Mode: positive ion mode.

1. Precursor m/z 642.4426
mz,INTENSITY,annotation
89.0603,109,C4H9O2+
133.0860,109,C6H13O3+
177.1122,30,
255.1954,999,C15H27O3+
256.1989,43,
299.2199,24,
323.2581,21,
324.2613,22,
What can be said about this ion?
Likely formula C31H60O12 ([M+NH4]+, ion C31H64NO12+). Confidence 0.78. Retention time: 2461 s.

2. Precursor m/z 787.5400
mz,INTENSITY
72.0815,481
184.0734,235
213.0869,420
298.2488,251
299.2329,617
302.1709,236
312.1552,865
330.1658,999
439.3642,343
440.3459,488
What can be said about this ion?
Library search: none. No formula scored well. Low-mass fragments fit 72.0815 C4H10N+. Retention time: 2463 s.

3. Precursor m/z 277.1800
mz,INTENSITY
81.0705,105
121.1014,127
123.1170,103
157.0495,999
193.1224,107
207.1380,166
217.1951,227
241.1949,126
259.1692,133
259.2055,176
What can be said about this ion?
Composition C17H25O3+; not identified further. Retention time: 2465 s.

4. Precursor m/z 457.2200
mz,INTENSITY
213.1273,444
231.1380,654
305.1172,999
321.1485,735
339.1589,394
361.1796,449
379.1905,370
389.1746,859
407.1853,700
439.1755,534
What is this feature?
Probably not a sample metabolite as such: calcium adduct ion, CaC17H39NO10+. Confidence 0.55. Retention time: 2471 s.

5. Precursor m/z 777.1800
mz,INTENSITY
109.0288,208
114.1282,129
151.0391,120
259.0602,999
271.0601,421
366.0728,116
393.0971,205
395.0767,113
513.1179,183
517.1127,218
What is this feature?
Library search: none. No formula scored well. Low-mass fragments fit 114.1282 C7H16N+, 109.0288 C6H5O2+. Retention time: 2472 s.

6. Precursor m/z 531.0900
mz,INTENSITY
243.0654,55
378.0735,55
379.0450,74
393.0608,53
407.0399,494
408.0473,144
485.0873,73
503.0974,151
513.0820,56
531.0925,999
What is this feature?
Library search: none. Formula candidates: C20H23N2O13S+ 0.22; C22H24ClO13+ 0.10. Precursor loses H2O to 513.0820, CO to 503.0974, CH2O2 to 485.0873. Retention time: 2473 s.

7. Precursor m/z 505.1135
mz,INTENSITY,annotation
151.0390,315,C8H7O3+
327.0499,434,C17H11O7+
339.0862,132,C19H15O6+
355.0814,232,C19H15O7+
366.0732,198,C20H14O7+•
367.0811,890,C20H15O7+
459.1075,154,C26H19O8+
487.1024,999,C27H19O9+
488.1061,99,
505.1128,196,C27H21O10+ (precursor)
Annotation?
Likely formula C27H20O10 ([M+H]+, ion C27H21O10+). Confidence 0.88. Retention time: 2474 s.

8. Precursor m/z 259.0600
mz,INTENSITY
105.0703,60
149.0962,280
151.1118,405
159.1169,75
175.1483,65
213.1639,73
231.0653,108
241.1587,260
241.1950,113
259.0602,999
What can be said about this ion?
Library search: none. No formula scored well. Precursor loses CO to 231.0653. Low-mass fragments fit 105.0703 C8H9+. Retention time: 2477 s.

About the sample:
Species: Aspergillus nidulans
Instrument: Q Exactive
Preparation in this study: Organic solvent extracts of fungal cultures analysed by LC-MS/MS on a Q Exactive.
Run details: strain: FGSC A4; extract: organic solvent extract; genotype: rpdA knockdown
Study: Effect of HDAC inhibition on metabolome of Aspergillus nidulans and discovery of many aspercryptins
